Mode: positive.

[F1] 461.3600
100.111 13
123.041 4
129.117 3
149.022 100 C8H5O3+
195.028 4
195.099 7
217.177 4
255.118 13
269.132 4
329.155 9
387.168 5
388.323 4
461.353 18
-> Ion formula probably C29H49O4+. This spectrum alone may not be enough to confirm it. Confidence 0.62. Retention 4988 s.

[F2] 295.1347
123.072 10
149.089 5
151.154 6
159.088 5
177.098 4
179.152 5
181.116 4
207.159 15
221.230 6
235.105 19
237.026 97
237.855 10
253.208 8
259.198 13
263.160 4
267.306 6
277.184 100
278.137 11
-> Reads as siloxane background ion. A better scan would help confirm this. Confidence 0.93. Retention 4993 s.

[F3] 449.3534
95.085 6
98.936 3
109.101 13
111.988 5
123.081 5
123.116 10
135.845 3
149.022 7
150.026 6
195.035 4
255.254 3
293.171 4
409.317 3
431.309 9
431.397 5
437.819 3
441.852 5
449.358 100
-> By mass alone: 123.116 C9H15+, 109.101 C8H13+, 95.085 C7H11+. No formula scored well. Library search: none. Retention 4997 s.

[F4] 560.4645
100.112 100 C6H14N+
109.100 6
111.849 5
123.041 10
181.082 8
195.130 7
219.053 5
227.833 5
314.998 4
355.695 6
517.917 5
530.740 6
-> Ion formula probably C35H62NO4+. A better scan would help confirm this. Confidence 0.86. Retention 5004 s.

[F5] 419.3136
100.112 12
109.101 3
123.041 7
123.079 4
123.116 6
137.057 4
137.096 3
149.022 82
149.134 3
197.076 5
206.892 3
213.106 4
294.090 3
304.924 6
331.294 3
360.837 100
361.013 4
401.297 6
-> Ion formula probably C26H43O4+. Retention 5009 s.

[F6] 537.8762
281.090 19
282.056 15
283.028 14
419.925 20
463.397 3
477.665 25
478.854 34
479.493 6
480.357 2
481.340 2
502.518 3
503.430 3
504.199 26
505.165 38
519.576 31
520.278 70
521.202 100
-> Reads as inorganic or metal-containing ion. A better scan would help confirm this. Confidence 0.78. Retention 5011 s.

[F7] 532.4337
95.085 4 C7H11+
100.112 100 C6H14N+
109.101 6 C8H13+
121.065 6 C8H9O+
130.957 6
133.085 12
165.091 5 C10H13O2+
180.975 10
233.189 6 C16H25O+
242.902 4
277.217 4
286.909 5
297.731 4
400.197 4
471.706 3
-> Ion formula probably C33H58NO4+. A better scan would help confirm this. Confidence 0.60. Retention 5011 s.

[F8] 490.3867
100.112 100 C6H14N+
195.036 6
195.230 3
208.896 3
360.187 4
433.398 5
459.881 4
-> Ion formula probably C30H52NO4+. Confidence 0.72. Retention 5016 s.

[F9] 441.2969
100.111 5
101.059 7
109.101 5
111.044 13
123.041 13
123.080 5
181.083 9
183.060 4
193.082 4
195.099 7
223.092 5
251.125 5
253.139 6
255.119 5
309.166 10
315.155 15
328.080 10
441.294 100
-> By mass alone: 123.080 C8H11O+, 111.044 C6H7O2+, 109.101 C8H13+, 100.111 C6H14N+. No formula scored well. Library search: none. Retention 5020 s.

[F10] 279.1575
95.085 29 C7H11+ (C9H12O4 lost)
107.085 19 C8H11+ (C8H12O4 lost)
109.100 37 C8H13+ (C8H10O4 lost)
116.968 21
121.101 29 C9H13+ (C7H10O4 lost)
123.080 29 C8H11O+ (C8H12O3 lost)
123.116 25 C9H15+ (C7H8O4 lost)
135.116 20 C10H15+ (C6H8O4 lost)
137.095 36 C9H13O+ (C7H10O3 lost)
137.132 15 C10H17+ (C6H6O4 lost)
149.022 100 C8H5O3+ (C8H18O lost)
149.132 15 C11H17+ (C5H6O4 lost)
151.111 14 C10H15O+ (C6H8O3 lost)
191.102 16
221.115 18
243.209 16
261.175 18
261.219 40
-> Ion C16H23O4+, likely [M+H]+ of C16H22O4; structure open. Likely class: Benzene and substituted derivatives. Confidence 0.84. Retention 5021 s.
Candidates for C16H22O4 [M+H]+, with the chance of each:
Dibutyl phthalate, CCCCOC(=O)c1ccccc1C(=O)OCCCC 0.26
MEHP, CCCCC(CC)COC(=O)c1ccccc1C(=O)O 0.09
Diisobutyl phthalate, CC(C)COC(=O)c1ccccc1C(=O)OCC(C)C 0.08
Octyl hydrogen phthalate, CCCCCCCCOC(=O)c1ccccc1C(=O)O 0.04
none of these 0.53

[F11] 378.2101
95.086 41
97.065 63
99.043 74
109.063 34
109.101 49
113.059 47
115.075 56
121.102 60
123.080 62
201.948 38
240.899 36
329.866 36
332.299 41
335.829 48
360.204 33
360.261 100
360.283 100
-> Ion formula probably C17H32NO8+. This spectrum alone may not be enough to confirm it. Retention 5033 s.

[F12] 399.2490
98.984 35 H4O4P+
101.059 19 C5H9O2+
101.096 25 C6H13O+
111.044 31 C6H7O2+
123.041 17
124.999 18 C2H6O4P+
129.054 16 C6H9O3+
143.010 43 C2H8O5P+
181.083 14
183.062 15
193.082 19
199.072 100 C6H16O5P+
207.098 17
209.077 12
213.053 18
255.118 13
267.119 47
325.160 12
-> Likely Tri(butoxyethyl)phosphate, CCCCOCCOP(=O)(OCCOCCCC)OCCOCCCC or a close isomer (C18H39O7P, [M+H]+). Likely class: Organic phosphoric acids and derivatives. Confidence 0.84. Retention 5035 s.
Candidates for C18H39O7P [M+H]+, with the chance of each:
Tri(butoxyethyl)phosphate, CCCCOCCOP(=O)(OCCOCCCC)OCCOCCCC 0.40
none of these 0.60

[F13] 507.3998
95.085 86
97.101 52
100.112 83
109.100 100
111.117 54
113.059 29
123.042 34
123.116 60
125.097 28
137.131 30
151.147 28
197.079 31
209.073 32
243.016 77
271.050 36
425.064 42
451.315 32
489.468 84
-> Ion formula probably C31H55O5+. A better scan would help confirm this. Retention 5046 s.

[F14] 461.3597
117.037 4
149.022 100 C8H5O3+
181.083 6
195.096 6
229.924 2
255.118 11
329.156 4
337.880 3
366.852 3
387.169 9
389.259 5
402.989 3
461.358 13 C29H49O4+ (precursor)
-> Ion formula probably C29H49O4+. This spectrum alone may not be enough to confirm it. Confidence 0.56. Retention 5049 s.

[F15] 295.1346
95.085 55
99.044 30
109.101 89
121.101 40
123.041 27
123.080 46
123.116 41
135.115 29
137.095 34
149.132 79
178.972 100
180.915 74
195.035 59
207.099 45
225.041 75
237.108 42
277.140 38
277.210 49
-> By mass alone: 149.132 C11H17+, 123.116 C9H15+, 123.080 C8H11O+, 121.101 C9H13+, 109.101 C8H13+, 99.044 C5H7O2+, 95.085 C7H11+. No formula scored well. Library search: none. Retention 5062 s.

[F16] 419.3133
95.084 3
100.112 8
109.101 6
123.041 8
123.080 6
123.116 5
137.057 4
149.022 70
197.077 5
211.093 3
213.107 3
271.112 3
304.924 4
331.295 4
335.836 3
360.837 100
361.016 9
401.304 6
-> Ion formula probably C26H43O4+. Retention 5069 s.

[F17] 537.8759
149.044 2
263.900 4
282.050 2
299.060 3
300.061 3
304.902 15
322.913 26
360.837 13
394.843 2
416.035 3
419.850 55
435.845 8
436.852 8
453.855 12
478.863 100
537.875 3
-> Reads as inorganic or metal-containing ion. Confidence 0.80. Retention 5071 s.

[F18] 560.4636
100.112 100 C6H14N+
119.985 5
176.020 5
195.097 6
237.855 5
313.356 5
336.345 5
406.929 5
527.506 5
529.786 5
-> Ion formula probably C35H62NO4+. Confidence 0.72. Retention 5077 s.

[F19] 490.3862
98.962 3
100.112 100 C6H14N+
119.023 3
174.983 3
195.034 5
222.839 4
222.968 4
304.728 4
318.334 3
338.315 4
366.879 4
-> Ion formula probably C30H52NO4+. Likely class: Steroids and steroid derivatives. Confidence 0.82. Retention 5085 s.

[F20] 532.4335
97.067 5
100.112 100 C6H14N+
111.080 5 C7H11O+
121.065 5 C8H9O+
123.081 5 C8H11O+
133.086 13
136.075 5 C8H10NO+
146.884 5
165.089 9 C10H13O2+
180.975 5
208.850 4
233.190 8
237.037 8
277.215 10 C18H29O2+
297.056 7
448.804 5
472.876 10
506.723 4
-> Ion formula probably C33H58NO4+. A better scan would help confirm this. Confidence 0.66. Retention 5086 s.

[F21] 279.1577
95.085 27 C7H11+ (C9H12O4 lost)
97.064 12 C6H9O+ (C10H14O3 lost)
107.085 14 C8H11+ (C8H12O4 lost)
109.101 37 C8H13+ (C8H10O4 lost)
116.968 22
121.101 27 C9H13+ (C7H10O4 lost)
123.080 30 C8H11O+ (C8H12O3 lost)
123.116 22 C9H15+ (C7H8O4 lost)
135.116 14 C10H15+ (C6H8O4 lost)
137.095 44 C9H13O+ (C7H10O3 lost)
149.022 100 C8H5O3+ (C8H18O lost)
149.132 13 C11H17+ (C5H6O4 lost)
151.148 13 C11H19+ (C5H4O4 lost)
193.157 13 C13H21O+ (C3H2O3 lost)
221.114 16
243.209 15
261.171 14
261.219 34
-> Ion C16H23O4+, likely [M+H]+ of C16H22O4; structure open. Likely class: Benzene and substituted derivatives. Confidence 0.84. Retention 5088 s.
Candidates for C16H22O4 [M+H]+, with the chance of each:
Dibutyl phthalate, CCCCOC(=O)c1ccccc1C(=O)OCCCC 0.26
MEHP, CCCCC(CC)COC(=O)c1ccccc1C(=O)O 0.09
Diisobutyl phthalate, CC(C)COC(=O)c1ccccc1C(=O)OCC(C)C 0.08
Octyl hydrogen phthalate, CCCCCCCCOC(=O)c1ccccc1C(=O)O 0.04
none of these 0.53

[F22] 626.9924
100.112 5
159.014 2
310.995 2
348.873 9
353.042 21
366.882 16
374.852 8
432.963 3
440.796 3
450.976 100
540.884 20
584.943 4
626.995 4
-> Reads as inorganic or metal-containing ion. Confidence 0.80. Retention 5090 s.

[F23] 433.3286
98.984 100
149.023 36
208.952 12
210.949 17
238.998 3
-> Ion formula probably C27H45O4+. A better scan would help confirm this. Some main peaks are unassigned, so the spectrum may be mixed. Retention 5111 s.

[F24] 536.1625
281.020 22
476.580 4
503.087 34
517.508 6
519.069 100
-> Reads as siloxane background ion. A better scan would help confirm this. Confidence 0.93. Retention 5116 s.

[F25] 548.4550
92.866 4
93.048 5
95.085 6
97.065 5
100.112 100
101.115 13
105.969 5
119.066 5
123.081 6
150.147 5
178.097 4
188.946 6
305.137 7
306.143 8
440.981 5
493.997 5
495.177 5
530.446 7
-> By mass alone: 100.112 C6H14N+, 97.065 C6H9O+, 95.085 C7H11+. Ranked ion formulas (unconfirmed): C34H63NO2P+, score 0.45. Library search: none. Retention 5119 s.

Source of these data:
Organism: Mus musculus
Acquired on: LTQ Orbitrap Velos Pro
Material: lung
Time: 1 days
Method: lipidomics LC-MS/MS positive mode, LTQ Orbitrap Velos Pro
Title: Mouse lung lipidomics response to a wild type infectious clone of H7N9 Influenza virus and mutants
